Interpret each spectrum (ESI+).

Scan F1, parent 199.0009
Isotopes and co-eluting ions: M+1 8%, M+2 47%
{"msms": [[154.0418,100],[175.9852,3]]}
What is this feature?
Reads as inorganic or metal-containing ion. A better scan would help confirm this. Retention 65 s. Energy setting: 30.

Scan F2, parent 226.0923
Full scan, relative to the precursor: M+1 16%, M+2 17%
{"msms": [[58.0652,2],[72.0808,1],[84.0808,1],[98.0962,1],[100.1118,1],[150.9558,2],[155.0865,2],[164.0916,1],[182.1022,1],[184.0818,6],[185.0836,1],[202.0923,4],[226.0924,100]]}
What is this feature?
Mass differences fit C2H2O to 184.0818, CO2 to 182.1022. Fragments with one fitting formula: 58.0652 C3H8N+. Retention 23 s. Energy setting: 30.

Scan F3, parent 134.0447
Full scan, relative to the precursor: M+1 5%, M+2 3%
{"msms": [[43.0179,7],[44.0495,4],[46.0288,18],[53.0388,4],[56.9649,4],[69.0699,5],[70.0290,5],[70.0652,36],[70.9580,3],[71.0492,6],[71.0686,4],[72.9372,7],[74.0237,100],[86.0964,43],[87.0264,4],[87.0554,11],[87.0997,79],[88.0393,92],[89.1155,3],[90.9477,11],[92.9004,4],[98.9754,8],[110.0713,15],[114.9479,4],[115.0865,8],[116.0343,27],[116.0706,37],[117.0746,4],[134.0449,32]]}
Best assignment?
Mass differences fit H2O to 116.0343, CH2O2 to 88.0393, C2H4O2 to 74.0237. Main product ions: 88.0393 C3H6NO2+, 74.0237 C2H4NO2+. Likely Aspartic acid, NC(CC(=O)O)C(=O)O (C4H7NO4, [M+H]+). Retention 70 s. Energy setting: 30.
Candidates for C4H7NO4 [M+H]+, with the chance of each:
Aspartic acid, NC(CC(=O)O)C(=O)O, p=77%
not listed, p=23%

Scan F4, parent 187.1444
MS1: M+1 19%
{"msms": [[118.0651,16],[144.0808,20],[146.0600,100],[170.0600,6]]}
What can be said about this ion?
Unassigned. Retention 58 s. Energy setting: 30.

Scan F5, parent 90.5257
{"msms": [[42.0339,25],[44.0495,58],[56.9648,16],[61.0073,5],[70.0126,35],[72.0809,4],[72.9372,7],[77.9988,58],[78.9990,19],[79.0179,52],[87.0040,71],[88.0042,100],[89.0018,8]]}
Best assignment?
No annotation. The spectrum may be mixed. Retention 134 s. Energy setting: 30.

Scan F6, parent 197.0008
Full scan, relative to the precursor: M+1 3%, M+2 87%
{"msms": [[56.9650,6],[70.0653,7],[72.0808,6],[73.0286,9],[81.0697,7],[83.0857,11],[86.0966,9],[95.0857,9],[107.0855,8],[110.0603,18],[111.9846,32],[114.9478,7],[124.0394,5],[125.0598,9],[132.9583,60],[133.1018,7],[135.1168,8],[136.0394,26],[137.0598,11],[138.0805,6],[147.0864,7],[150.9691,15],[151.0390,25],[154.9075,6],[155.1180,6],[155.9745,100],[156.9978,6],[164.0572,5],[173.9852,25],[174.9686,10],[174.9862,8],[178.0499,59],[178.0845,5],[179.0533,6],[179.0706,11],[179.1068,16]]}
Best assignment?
Reads as metal adduct ion. Retention 111 s. Energy setting: 30.

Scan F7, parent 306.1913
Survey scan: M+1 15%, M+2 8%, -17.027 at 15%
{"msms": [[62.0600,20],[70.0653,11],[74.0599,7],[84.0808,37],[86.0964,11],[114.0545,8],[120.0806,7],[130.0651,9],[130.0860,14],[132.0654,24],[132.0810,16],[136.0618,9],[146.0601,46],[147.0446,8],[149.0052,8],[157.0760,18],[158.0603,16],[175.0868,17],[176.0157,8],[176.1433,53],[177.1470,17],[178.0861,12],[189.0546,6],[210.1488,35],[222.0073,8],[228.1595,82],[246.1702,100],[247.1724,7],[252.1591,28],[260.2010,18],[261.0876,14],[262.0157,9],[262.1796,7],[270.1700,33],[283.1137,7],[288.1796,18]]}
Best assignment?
Mass differences fit 2 H2O to 270.1700, 3 H2O to 252.1591, C2H4O2 to 246.1702. Ranked ion formulas (unconfirmed): C14H28NO6+ (77% of fragment height). Top candidate: [M+H]+ of C14H27NO6. Under C14H28NO6+: fragment formulas: 246.1702 C12H24NO4+, 228.1595 C12H22NO3+, 176.1433 C12H18N+, 146.0601 C9H8NO+. Retention 156 s. Energy setting: 30.

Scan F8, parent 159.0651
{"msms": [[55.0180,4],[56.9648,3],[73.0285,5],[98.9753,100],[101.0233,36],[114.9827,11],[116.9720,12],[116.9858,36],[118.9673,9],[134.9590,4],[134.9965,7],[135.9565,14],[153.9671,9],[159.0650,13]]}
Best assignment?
Tentative composition C7H11O4+. The call may need more than this one scan. Much of the strong signal is not assigned to this ion. The spectrum may be mixed. Retention 49 s. Energy setting: 30.

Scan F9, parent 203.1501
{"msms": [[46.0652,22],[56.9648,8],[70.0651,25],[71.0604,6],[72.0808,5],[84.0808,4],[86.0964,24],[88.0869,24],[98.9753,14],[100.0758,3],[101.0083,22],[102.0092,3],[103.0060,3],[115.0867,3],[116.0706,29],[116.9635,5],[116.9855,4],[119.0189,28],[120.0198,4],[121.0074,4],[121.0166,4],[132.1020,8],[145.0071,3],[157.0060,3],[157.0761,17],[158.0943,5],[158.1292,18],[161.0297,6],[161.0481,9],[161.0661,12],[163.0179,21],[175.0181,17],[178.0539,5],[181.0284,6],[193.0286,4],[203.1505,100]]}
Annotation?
Mass differences fit CH3NO to 158.1292. Peaks explained: 158.1292 C7H16N3O+, 116.0706 C5H10NO2+, 88.0869 C3H10N3+, 86.0964 C5H12N+, 70.0651 C4H8N+, 46.0652 C2H8N+. Likely formula C8H18N4O2 ([M+H]+, ion C8H19N4O2+). The spectrum may be mixed. Retention 46 s. Energy setting: 30.

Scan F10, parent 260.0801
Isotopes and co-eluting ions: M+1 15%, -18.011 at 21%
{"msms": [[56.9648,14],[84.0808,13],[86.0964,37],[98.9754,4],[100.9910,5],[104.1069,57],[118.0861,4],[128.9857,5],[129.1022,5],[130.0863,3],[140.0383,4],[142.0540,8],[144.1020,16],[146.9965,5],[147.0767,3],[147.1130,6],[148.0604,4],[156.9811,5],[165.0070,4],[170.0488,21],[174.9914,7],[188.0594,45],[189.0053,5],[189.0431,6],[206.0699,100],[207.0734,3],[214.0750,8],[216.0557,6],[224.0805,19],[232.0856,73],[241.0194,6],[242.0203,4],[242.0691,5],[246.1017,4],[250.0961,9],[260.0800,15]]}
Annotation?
Reads as metal adduct ion. Retention 30 s. Energy setting: 30.

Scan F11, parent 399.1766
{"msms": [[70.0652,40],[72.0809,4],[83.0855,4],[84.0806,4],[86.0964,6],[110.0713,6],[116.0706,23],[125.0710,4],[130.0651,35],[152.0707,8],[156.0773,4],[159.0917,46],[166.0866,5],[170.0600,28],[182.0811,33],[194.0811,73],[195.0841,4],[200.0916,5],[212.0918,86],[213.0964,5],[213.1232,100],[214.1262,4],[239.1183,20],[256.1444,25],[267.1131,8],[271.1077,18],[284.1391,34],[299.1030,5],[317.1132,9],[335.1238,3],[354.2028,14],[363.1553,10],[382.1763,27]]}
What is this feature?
Fragments with one fitting formula: 159.0917 C10H11N2+, 152.0707 C8H10NO2+, 130.0651 C9H8N+, 116.0706 C5H10NO2+, 70.0652 C4H8N+. Ranked ion formulas (unconfirmed): C18H27N2O8+ (81% of fragment height); C19H23N6O4+ (97% of fragment height). The spectrum may be mixed. Retention 146 s. Energy setting: 30.

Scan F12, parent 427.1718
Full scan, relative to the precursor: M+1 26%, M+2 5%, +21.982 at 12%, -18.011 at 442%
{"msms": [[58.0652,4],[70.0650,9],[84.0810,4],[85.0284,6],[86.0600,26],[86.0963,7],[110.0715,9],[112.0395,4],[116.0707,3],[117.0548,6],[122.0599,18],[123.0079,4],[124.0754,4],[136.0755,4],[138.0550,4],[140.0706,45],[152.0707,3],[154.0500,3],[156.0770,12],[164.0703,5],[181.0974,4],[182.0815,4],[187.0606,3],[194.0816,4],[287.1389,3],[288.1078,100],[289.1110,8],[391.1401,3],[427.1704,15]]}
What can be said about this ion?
Fragments with one fitting formula: 156.0770 C6H10N3O2+, 140.0706 C7H10NO2+, 122.0599 C7H8NO+, 86.0600 C4H8NO+, 70.0650 C4H8N+. Retention 144 s. Energy setting: 30.

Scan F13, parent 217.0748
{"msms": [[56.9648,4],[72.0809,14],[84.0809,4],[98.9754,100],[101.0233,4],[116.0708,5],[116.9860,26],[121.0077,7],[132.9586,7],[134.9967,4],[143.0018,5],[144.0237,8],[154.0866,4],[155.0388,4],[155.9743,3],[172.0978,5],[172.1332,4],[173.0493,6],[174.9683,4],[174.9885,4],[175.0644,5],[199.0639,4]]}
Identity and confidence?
Probably not a sample metabolite as such: calcium adduct ion, CaC9H16NONa+. The spectrum may be mixed. Retention 86 s. Energy setting: 30.

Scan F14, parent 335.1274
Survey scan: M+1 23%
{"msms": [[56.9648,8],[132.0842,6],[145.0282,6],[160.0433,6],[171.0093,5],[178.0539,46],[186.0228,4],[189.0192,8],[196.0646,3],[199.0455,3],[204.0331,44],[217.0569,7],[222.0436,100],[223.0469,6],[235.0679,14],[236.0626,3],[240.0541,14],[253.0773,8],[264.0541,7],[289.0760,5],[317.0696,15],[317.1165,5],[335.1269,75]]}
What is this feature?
Ranked ion formulas (unconfirmed): C13H23N2O6S+ (64% of fragment height). Retention 33 s. Energy setting: 30.

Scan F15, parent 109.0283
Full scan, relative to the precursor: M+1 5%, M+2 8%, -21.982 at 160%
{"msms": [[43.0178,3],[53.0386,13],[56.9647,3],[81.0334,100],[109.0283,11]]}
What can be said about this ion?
Mass differences fit CO to 81.0334. Likely formula C6H4O2 ([M+H]+, ion C6H5O2+). Retention 45 s. Energy setting: 30.
Candidates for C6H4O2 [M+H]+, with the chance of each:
1,4-benzoquinone, O=C1C=CC(=O)C=C1, p=31%
1,2-Benzoquinone, O=C1C=CC=CC1=O, p=6%
not listed, p=63%

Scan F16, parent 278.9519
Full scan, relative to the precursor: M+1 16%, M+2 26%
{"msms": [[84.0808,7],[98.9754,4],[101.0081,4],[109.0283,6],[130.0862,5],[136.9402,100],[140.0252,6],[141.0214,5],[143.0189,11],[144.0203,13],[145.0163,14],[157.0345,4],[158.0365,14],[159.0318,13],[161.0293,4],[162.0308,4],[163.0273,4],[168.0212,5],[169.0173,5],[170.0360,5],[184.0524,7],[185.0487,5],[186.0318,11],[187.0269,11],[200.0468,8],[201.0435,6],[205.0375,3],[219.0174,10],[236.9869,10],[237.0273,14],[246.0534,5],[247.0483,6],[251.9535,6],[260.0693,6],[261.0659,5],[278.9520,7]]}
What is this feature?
Unknown. Retention 21 s. Energy setting: 30.

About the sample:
Organism: Medicago sativa (alfalfa silage)
MS platform: Thermo Orbitrap Exploris 120
Sample metadata: material: alfalfa silage; method: positive mode; treatment: Lactiplantibacillus plantarum BX62 inoculation; factor: BX62 inoculation; chromatography: Reversed phase; Phenomenex Kinetex HILIC (50 x 2.1 mm, 2.6 μm); sample source: BX62 Silage
Dataset: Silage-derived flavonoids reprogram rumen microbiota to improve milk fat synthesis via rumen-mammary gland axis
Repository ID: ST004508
